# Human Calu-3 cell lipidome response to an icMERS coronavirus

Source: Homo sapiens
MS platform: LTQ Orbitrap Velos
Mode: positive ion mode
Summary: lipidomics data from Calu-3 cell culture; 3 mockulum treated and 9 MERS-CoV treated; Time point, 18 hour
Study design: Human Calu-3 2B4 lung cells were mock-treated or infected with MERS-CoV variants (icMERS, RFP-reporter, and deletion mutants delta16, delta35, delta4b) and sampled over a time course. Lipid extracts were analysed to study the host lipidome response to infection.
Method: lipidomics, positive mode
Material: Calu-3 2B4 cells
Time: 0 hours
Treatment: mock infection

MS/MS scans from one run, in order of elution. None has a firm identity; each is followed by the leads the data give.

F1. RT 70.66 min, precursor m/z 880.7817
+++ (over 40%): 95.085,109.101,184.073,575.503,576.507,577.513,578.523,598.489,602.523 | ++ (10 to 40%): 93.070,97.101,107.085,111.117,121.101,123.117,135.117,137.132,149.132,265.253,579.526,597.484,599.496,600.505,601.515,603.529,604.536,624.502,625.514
Low-mass fragments fit 149.132 C11H17+, 137.132 C10H17+, 135.117 C10H15+, 123.117 C9H15+, 121.101 C9H13+, 111.117 C8H15+, 109.101 C8H13+, 107.085 C8H11+, 97.101 C7H13+, 95.085 C7H11+, 93.070 C7H9+. No confident formula. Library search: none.

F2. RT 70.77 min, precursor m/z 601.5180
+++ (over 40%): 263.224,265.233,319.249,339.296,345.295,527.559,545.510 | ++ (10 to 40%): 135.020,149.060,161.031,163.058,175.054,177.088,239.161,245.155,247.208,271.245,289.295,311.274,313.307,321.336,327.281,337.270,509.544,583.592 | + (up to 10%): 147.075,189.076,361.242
Ion formula C39H69O4+; adduct and structure open. A better scan would help confirm this. Some main peaks are unassigned, so the spectrum may be mixed.

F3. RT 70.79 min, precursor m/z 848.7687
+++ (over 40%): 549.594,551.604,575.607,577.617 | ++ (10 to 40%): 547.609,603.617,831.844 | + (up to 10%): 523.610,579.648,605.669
Tentative composition C53H102NO6+. A better scan would help confirm this.

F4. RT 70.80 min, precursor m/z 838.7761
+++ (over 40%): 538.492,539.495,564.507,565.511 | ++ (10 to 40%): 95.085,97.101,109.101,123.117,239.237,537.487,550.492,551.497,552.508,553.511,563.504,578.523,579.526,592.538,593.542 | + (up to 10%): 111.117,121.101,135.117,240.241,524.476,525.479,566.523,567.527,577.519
Tentative composition C52H102NO6+. What was isolated is the M+2 isotope of that ion.

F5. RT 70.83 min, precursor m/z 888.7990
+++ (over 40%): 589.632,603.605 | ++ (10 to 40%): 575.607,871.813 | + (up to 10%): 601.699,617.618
Ion formula C56H106NO6+; adduct and structure open. A better scan would help confirm this.

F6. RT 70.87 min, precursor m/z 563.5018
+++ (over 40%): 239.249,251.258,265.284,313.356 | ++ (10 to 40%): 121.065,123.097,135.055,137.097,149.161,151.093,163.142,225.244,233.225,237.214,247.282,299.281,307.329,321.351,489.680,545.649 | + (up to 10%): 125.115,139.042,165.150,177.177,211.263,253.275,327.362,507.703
Ion formula C36H67O4+; adduct and structure open. A better scan would help confirm this.

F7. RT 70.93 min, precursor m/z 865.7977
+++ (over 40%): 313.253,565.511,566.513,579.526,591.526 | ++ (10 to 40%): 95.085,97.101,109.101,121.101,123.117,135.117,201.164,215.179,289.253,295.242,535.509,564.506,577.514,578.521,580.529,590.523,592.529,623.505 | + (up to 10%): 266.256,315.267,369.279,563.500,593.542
Tentative composition C53H105N2O6+. This ion alone may not settle the call. (p = 0.67).
Annotated peaks: 592.529 C37H70NO4+; 580.529 C36H70NO4+; 577.514 C32H69N2O6+; 566.513 C35H68NO4+; 563.500 C31H67N2O6+; 535.509 C35H67O3+; 369.279 C25H37O2+; 315.267 C22H35O+; 313.253 C22H33O+; 295.242 C22H31+; 289.253 C20H33O+; 215.179 C16H23+; 201.164 C15H21+; 135.117 C10H15+; 123.117 C9H15+; 121.101 C9H13+; 109.101 C8H13+; 97.101 C7H13+; 95.085 C7H11+

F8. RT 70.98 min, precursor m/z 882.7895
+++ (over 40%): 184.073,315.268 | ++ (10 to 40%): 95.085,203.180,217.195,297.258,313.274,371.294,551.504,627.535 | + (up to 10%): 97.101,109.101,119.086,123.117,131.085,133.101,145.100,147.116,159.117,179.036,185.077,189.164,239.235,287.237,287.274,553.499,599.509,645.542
Low-mass fragments fit 133.101 C10H13+, 109.101 C8H13+, 95.085 C7H11+. No confident formula. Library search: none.

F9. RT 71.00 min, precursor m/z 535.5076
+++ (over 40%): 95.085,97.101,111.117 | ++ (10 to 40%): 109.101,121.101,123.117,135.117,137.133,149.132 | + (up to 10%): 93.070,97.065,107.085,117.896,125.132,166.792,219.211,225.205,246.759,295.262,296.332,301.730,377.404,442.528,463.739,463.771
Tentative composition C35H67O3+. (p = 0.58).
Annotated peaks: 219.211 C16H27+; 149.132 C11H17+; 137.133 C10H17+; 135.117 C10H15+; 125.132 C9H17+; 123.117 C9H15+; 121.101 C9H13+; 111.117 C8H15+; 109.101 C8H13+; 107.085 C8H11+; 97.101 C7H13+; 97.065 C6H9O+; 95.085 C7H11+; 93.070 C7H9+

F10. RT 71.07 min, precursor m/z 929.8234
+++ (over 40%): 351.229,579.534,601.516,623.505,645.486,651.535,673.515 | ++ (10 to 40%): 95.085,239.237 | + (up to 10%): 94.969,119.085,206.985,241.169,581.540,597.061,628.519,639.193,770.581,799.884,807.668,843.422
Tentative composition C58H109N2O6+. This ion alone may not settle the call.

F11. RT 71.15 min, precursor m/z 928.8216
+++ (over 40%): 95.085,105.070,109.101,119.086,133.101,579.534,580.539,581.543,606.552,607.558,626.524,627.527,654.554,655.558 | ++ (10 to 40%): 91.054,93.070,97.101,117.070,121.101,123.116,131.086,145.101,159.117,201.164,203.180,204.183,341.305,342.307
Ion formula C59H108NO6+; adduct and structure open. Class: Glycerolipids. What was isolated is the M+2 isotope of that ion. (p = 0.97)

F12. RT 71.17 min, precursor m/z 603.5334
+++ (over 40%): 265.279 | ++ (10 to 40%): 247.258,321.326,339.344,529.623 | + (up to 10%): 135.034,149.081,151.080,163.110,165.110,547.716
Ion formula C39H71O4+; adduct and structure open. A better scan would help confirm this. Some main peaks are unassigned, so the spectrum may be mixed.

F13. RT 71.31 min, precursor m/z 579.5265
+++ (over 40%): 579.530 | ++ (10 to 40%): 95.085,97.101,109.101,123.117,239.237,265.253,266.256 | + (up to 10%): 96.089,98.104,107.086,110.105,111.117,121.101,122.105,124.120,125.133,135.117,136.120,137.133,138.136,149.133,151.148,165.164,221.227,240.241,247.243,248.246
Low-mass fragments fit 165.164 C12H21+, 151.148 C11H19+, 149.133 C11H17+, 137.133 C10H17+, 135.117 C10H15+, 125.133 C9H17+, 123.117 C9H15+, 121.101 C9H13+, 111.117 C8H15+, 109.101 C8H13+, 107.086 C8H11+, 97.101 C7H13+, 95.085 C7H11+. No confident formula. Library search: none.

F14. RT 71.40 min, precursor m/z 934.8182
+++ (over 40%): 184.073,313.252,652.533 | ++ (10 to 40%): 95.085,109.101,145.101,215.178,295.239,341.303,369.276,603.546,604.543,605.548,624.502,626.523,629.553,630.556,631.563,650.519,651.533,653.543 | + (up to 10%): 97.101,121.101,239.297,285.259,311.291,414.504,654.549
Low-mass fragments fit 145.101 C11H13+, 121.101 C9H13+, 109.101 C8H13+, 97.101 C7H13+, 95.085 C7H11+. No confident formula. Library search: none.

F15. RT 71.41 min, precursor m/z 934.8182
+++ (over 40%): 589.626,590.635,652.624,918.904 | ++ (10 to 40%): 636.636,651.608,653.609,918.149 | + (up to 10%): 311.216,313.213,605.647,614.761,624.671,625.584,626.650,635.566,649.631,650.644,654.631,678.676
Tentative composition C61H108NO5+. A better scan would help confirm this. (p = 0.78).
Annotated peaks: 678.676 C44H88NO3+; 653.609 C41H81O5+; 652.624 C41H82NO4+; 651.608 C45H79O2+; 650.644 C42H84NO3+; 589.626 C41H81O+

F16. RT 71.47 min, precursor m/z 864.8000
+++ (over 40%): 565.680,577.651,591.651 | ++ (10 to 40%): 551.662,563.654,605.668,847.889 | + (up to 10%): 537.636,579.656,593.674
Tentative composition C54H106NO6+. A better scan would help confirm this.

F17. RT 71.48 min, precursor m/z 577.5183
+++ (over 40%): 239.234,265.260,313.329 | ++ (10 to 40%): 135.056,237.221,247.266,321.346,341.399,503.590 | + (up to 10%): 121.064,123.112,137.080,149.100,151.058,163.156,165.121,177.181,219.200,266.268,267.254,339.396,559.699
Ion formula C37H69O4+; adduct and structure open. A better scan would help confirm this. Some main peaks are unassigned, so the spectrum may be mixed.

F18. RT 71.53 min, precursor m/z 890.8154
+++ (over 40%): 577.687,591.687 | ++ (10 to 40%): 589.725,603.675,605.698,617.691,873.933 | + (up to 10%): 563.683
Ion formula C56H108NO6+; adduct and structure open. A better scan would help confirm this.

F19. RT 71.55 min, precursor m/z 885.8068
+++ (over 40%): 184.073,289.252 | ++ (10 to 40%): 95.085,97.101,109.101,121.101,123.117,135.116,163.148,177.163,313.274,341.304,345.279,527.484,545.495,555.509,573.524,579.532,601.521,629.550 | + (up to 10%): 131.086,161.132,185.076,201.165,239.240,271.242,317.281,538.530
Low-mass fragments fit 163.148 C12H19+, 161.132 C12H17+, 135.116 C10H15+, 131.086 C10H11+, 123.117 C9H15+, 121.101 C9H13+, 109.101 C8H13+, 97.101 C7H13+, 95.085 C7H11+. No confident formula. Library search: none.
